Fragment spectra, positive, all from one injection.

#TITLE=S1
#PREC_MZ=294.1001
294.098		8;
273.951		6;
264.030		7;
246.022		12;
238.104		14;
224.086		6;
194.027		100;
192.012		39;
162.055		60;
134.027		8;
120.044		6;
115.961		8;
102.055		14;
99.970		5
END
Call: Candidate ion formulas, none certain: C11H20NO6S+ (61% of fragment height). The first would be C11H19NO6S as [M+H]+. Assuming C11H20NO6S+: fragment formulas: 194.027 C9H8NO2S+, 192.012 C9H6NO2S+, 162.055 C9H8NO2+, 134.027 C4H8NO2S+, 120.044 C7H6NO+, 102.055 C4H8NO2+. Retention 7.1 min.

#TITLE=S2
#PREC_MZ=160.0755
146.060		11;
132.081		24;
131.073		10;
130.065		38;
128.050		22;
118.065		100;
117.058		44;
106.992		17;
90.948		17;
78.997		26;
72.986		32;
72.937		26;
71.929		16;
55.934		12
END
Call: Likely formula C10H9NO ([M+H]+, ion C10H10NO+). Retention 6.6 min.
Peaks:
- m/z 117.058 C8H7N+•
- m/z 118.065 C8H8N+ loss of C2H2O
- m/z 128.050 C9H6N+ loss of CH4O
- m/z 130.065 C9H8N+ loss of CH2O
- m/z 131.073 C9H9N+•
- m/z 132.081 C9H10N+ loss of CO
- m/z 146.060 C9H8NO+ loss of CH2

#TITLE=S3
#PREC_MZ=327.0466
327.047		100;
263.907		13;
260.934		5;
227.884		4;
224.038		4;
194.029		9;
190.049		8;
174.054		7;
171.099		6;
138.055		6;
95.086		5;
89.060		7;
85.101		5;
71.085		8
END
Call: Small ions: 95.086 C7H11+, 89.060 C4H9O2+, 85.101 C6H13+, 71.085 C5H11+. Commonly read as 89.060 (polyethylene glycol unit), though other structures fit. Retention 7.2 min.

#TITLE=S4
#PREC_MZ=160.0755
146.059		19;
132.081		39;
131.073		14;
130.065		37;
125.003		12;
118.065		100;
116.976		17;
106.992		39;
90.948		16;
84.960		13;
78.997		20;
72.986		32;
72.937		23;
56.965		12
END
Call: [M+H]+ of C10H9NO; best candidate, uncertain: Indole-3-acetaldehyde, O=CCc1c[nH]c2ccccc12. Retention 6.7 min.
Structure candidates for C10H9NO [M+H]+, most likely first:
- Indole-3-acetaldehyde, O=CCc1c[nH]c2ccccc12 0.57
- Echinopsine, Cn1ccc(=O)c2ccccc21 0.04
- not listed 0.39
Peaks:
- m/z 118.065 C8H8N+ loss of C2H2O
- m/z 130.065 C9H8N+ loss of CH2O
- m/z 131.073 C9H9N+•
- m/z 132.081 C9H10N+ loss of CO
- m/z 146.059 C9H8NO+ loss of CH2

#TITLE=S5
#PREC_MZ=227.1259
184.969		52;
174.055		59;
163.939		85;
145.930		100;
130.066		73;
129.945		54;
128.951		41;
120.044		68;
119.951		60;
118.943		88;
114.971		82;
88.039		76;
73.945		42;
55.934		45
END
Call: Small ions: 130.066 C9H8N+. Commonly read as 130.066 (indole methylene), though other structures fit. Retention 7.2 min.

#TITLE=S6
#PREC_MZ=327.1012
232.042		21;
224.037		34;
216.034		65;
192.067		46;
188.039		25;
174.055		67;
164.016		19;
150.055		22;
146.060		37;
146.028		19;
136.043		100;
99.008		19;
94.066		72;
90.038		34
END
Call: Likely formula C14H18N2O5S ([M+H]+, ion C14H19N2O5S+). Retention 7.0 min.
Peaks:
- m/z 90.038 C3H8NS+
- m/z 94.066 C6H8N+
- m/z 99.008 C4H3O3+
- m/z 136.043 C4H10NO2S+ loss of C10H9NO3
- m/z 146.028 C5H8NO2S+ loss of C9H11NO3
- m/z 146.060 C9H8NO+ loss of C5H11NO4S
- m/z 150.055 C8H8NO2+ loss of C6H11NO3S
- m/z 164.016 C8H6NOS+ loss of C6H13NO4
- m/z 174.055 C10H8NO2+ loss of C4H11NO3S
- m/z 188.039 C7H10NO3S+ loss of C7H9NO2
- m/z 224.037 C10H10NO3S+ loss of C4H9NO2
- m/z 232.042 C12H10NO2S+ loss of C2H9NO3

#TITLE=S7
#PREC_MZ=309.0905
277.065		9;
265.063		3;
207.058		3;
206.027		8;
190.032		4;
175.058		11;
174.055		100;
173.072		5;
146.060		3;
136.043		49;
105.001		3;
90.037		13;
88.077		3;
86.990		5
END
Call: Likely formula C14H16N2O4S ([M+H]+, ion C14H17N2O4S+). Class: Carboxylic acids and derivatives. Retention 6.8 min.
Peaks:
- m/z 86.990 C3H3OS+
- m/z 90.037 C3H8NS+
- m/z 136.043 C4H10NO2S+ loss of C10H7NO2
- m/z 173.072 C10H9N2O+ loss of C4H8O3S
- m/z 174.055 C10H8NO2+ loss of C4H9NO2S
- m/z 206.027 C10H8NO2S+ loss of C4H9NO2
- m/z 277.065 C13H13N2O3S+ loss of CH4O

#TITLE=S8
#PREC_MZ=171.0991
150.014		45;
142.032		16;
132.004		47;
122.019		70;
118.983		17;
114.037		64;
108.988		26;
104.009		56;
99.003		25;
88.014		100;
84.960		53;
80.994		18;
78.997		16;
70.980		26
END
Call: No confident match or formula. Retention 6.9 min.

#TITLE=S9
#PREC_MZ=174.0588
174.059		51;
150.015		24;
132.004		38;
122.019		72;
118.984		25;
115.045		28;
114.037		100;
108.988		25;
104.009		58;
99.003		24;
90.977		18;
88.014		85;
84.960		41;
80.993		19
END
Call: The ion is C7H12NO2S+. Possibly formed in the source. Some main peaks are unassigned, so the spectrum may be mixed. Retention 7.0 min.

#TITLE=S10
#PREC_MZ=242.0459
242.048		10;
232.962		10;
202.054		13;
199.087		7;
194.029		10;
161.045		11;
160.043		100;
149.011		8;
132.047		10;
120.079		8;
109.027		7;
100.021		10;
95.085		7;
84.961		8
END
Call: Small ions: 95.085 C7H11+. Retention 7.0 min.

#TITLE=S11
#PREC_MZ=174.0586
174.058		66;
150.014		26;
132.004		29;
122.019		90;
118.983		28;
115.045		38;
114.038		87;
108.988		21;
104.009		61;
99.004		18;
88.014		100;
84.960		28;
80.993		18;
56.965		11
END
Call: The ion is C7H12NO2S+. Possibly formed in the source. Some main peaks are unassigned, so the spectrum may be mixed. Retention 7.0 min.

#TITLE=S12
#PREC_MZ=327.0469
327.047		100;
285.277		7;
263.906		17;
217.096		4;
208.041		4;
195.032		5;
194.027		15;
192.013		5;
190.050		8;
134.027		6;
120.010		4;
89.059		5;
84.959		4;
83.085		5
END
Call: Small ions: 83.085 C6H11+. Retention 7.2 min.

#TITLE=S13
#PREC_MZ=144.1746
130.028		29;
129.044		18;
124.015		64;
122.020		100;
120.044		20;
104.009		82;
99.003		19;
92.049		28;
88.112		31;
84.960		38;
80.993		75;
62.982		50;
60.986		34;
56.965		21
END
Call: Ion formula probably C9H22N+. Some main peaks are unassigned, so the spectrum may be mixed. Retention 7.1 min.

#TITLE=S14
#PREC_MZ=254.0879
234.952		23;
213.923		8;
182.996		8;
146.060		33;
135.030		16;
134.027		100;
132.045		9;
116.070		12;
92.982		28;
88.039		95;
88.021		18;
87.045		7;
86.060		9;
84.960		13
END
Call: Small ions: 88.039 C3H6NO2+, 87.045 C4H7O2+, 86.060 C4H8NO+. Retention 6.6 min.

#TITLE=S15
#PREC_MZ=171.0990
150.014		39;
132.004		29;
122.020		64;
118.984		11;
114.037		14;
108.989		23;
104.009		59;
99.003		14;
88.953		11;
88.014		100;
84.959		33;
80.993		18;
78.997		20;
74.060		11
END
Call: Not annotated. Retention 6.8 min.

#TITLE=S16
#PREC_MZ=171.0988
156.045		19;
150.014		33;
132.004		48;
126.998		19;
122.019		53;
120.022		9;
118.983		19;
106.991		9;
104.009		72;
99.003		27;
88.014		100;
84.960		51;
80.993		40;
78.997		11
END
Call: No confident match or formula. Retention 6.7 min.

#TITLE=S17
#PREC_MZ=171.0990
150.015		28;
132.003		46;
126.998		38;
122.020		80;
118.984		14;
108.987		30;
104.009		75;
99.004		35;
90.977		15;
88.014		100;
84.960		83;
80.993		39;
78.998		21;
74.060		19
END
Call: Unassigned. Retention 6.8 min.

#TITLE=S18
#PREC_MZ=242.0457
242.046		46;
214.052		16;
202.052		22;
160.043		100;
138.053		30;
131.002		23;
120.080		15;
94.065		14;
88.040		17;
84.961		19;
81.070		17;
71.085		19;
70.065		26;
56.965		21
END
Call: Losses from the precursor: CO to 214.052. Small ions: 88.040 C3H6NO2+, 70.065 C4H8N+. Commonly read as 70.065 (proline immonium), though other structures fit. Retention 6.9 min.

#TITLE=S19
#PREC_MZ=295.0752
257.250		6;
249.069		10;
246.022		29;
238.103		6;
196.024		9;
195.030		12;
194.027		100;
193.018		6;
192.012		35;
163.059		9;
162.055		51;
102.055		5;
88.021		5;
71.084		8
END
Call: Small ions: 102.055 C4H8NO2+. Candidate ion formulas, none certain: C13H15N2O4S+ (59% of fragment height). Retention 7.0 min.

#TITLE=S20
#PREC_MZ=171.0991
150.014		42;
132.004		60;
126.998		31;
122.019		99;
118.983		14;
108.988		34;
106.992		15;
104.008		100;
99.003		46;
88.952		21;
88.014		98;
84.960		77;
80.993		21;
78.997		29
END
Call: Not annotated. Retention 6.8 min.

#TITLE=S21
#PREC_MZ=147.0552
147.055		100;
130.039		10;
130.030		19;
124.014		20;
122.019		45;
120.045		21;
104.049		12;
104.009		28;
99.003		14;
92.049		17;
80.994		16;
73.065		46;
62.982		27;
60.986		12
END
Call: Likely formula C8H6N2O ([M+H]+, ion C8H7N2O+). Some main peaks are unassigned, so the spectrum may be mixed. Retention 7.1 min.

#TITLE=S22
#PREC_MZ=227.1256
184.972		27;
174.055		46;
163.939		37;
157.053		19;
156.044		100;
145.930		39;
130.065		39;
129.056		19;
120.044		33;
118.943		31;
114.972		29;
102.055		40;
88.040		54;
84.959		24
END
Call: Small ions: 130.065 C9H8N+. Commonly read as 130.065 (indole methylene), though other structures fit. Retention 7.1 min.

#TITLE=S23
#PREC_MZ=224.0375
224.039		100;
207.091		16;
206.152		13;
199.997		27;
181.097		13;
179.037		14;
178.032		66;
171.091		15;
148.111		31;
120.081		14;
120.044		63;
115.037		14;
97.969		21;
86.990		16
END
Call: [M+H]+ of C10H9NO3S, probably Dihydroaeruginoic acid, O=C(O)C1CSC(c2ccccc2O)=N1. Retention 6.7 min.

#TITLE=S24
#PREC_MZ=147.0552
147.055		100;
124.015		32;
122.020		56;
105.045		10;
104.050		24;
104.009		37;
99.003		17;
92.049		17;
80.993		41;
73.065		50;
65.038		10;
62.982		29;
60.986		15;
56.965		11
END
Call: Likely formula C8H6N2O ([M+H]+, ion C8H7N2O+). Some main peaks are unassigned, so the spectrum may be mixed. Retention 7.2 min.

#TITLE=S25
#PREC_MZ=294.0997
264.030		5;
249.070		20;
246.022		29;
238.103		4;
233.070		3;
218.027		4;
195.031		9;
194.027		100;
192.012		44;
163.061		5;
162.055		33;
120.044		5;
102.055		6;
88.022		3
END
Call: Small ions: 102.055 C4H8NO2+. Candidate ion formulas, none certain: C11H20NO6S+ (46% of fragment height). Retention 7.1 min.

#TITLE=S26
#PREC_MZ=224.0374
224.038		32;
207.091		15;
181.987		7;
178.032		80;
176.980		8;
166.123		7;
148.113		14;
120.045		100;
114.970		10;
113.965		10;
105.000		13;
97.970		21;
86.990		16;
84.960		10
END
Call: [M+H]+ of C10H9NO3S; best candidate, uncertain: Dihydroaeruginoic acid, O=C(O)C1CSC(c2ccccc2O)=N1. Class: Carboxylic acids and derivatives. Retention 6.8 min.
Structure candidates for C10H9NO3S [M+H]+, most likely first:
- Dihydroaeruginoic acid, O=C(O)C1CSC(c2ccccc2O)=N1 0.69
- O=C(O)C1CSC(c2ccc(O)cc2)=N1 0.03
- not listed 0.28
Peaks:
- m/z 86.990 C3H3OS+ loss of C7H7NO2
- m/z 97.970 C3NOS+ loss of C7H10O2
- m/z 105.000 C3H5O2S+ loss of C7H5NO
- m/z 113.965 C3NO2S+ loss of C7H10O
- m/z 120.045 C7H6NO+ loss of C3H4O2S
- m/z 178.032 C9H8NOS+ loss of CH2O2
- m/z 224.038 C10H10NO3S+ (precursor)

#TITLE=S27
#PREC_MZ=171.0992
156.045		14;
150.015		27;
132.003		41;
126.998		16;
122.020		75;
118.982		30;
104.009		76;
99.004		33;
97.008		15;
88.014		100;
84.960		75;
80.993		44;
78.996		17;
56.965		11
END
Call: No confident match or formula. Retention 6.8 min.

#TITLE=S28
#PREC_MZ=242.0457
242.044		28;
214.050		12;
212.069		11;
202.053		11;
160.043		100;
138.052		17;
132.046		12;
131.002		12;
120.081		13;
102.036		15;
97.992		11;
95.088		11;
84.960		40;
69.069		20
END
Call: Candidate ion formulas, none certain: C8H13NNaO4S+ (58% of fragment height). Retention 6.9 min.

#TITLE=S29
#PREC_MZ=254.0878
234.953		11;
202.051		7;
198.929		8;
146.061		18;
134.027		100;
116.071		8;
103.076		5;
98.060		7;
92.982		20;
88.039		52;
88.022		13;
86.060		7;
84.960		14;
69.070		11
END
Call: Small ions: 116.071 C5H10NO2+, 88.039 C3H6NO2+, 86.060 C4H8NO+. Retention 6.7 min.

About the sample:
Source: Pseudomonas aeruginosa
Mass spectrometer: maXis
Preparation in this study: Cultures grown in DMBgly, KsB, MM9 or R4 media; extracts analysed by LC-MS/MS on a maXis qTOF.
Strain: TUEPA
Medium: DMBgly
Project: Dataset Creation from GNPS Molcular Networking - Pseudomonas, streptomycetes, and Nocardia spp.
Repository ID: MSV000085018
